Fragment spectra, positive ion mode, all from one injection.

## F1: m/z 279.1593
149.0235 100 C8H5O3+
57.0703 4
180.9039 3
167.0337 3
Call: Likely formula C16H22O4 ([M+H]+, ion C16H23O4+). Confidence 0.77.
Chance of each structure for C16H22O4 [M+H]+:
Dibutyl phthalate, CCCCOC(=O)c1ccccc1C(=O)OCCCC, p=46%
Octyl hydrogen phthalate, CCCCCCCCOC(=O)c1ccccc1C(=O)O, p=8%
Diisobutyl phthalate, CC(C)COC(=O)c1ccccc1C(=O)OCC(C)C, p=6%
Butyl isobutyl phthalate, CCCCOC(=O)c1ccccc1C(=O)OCC(C)C, p=4%
something else, p=36%

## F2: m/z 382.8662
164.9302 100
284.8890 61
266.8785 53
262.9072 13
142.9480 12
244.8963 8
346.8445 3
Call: Likely inorganic or metal-containing ion. Confidence 0.80.

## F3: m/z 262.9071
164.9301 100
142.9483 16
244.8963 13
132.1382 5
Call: Likely inorganic or metal-containing ion. Confidence 0.80.

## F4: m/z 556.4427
89.0597 100 C4H9O2+
133.0859 65 C6H13O3+
371.2285 63 C16H35O9+
177.1127 41 C8H17O4+
332.0006 11
521.5005 8
279.8492 7
90.9176 7
68.9696 6
Call: Likely Octaethylene glycol monododecyl ether, CCCCCCCCCCCCOCCOCCOCCOCCOCCOCCOCCOCCO or a close isomer (C28H58O9, [M+NH4]+). Confidence 0.74.
Chance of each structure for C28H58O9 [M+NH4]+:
Octaethylene glycol monododecyl ether, CCCCCCCCCCCCOCCOCCOCCOCCOCCOCCOCCOCCO, p=74%
something else, p=26%

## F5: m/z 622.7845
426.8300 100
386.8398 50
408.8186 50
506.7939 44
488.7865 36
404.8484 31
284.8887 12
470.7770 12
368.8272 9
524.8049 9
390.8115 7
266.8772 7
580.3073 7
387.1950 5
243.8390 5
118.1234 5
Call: Likely inorganic or metal-containing ion. Confidence 0.80.

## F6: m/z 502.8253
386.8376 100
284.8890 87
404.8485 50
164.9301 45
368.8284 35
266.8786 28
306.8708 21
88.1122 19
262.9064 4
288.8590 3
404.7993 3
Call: Likely inorganic or metal-containing ion. Confidence 0.80.

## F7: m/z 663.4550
495.2672 100 C30H40O4P+
551.3293 91 C34H48O4P+
607.3896 50 C38H56O4P+
439.2048 10 C26H32O4P+
663.4548 4 precursor
107.0380 3
534.3373 3
504.3453 3
182.8859 3
Call: [M+H]+ of C42H63O4P, probably Tris(2,4-di-tert-butylphenyl)phosphate, CC(C)(C)c1ccc(OP(=O)(Oc2ccc(C(C)(C)C)cc2C(C)(C)C)Oc2ccc(C(C)(C)C)cc2C(C)(C)C)c(C(C)(C)C)c1. Confidence 0.80.
Chance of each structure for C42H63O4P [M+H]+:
Tris(2,4-di-tert-butylphenyl)phosphate, CC(C)(C)c1ccc(OP(=O)(Oc2ccc(C(C)(C)C)cc2C(C)(C)C)Oc2ccc(C(C)(C)C)cc2C(C)(C)C)c(C(C)(C)C)c1, p=80%
tris(3,5-ditert-butylphenyl) phosphate, CC(C)(C)c1cc(OP(=O)(Oc2cc(C(C)(C)C)cc(C(C)(C)C)c2)Oc2cc(C(C)(C)C)cc(C(C)(C)C)c2)cc(C(C)(C)C)c1, p=4%
something else, p=16%

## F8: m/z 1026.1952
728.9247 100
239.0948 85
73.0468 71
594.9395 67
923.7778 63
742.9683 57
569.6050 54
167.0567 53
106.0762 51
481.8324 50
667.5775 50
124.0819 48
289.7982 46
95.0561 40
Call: Likely siloxane background ion. This scan alone may not settle the call. Confidence 0.93.

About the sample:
Organism or sample type: Homo sapiens
Acquired on: Thermo Q Exactive Orbitrap
Sample metadata: material: LNCaP AI cells; extract: butanol-methanol (1:1); method: positive polarity, reversed-phase C18; chromatography: Reversed phase; Acquity CSH C18 (100 x 2.1mm, 1.7um)
Dataset: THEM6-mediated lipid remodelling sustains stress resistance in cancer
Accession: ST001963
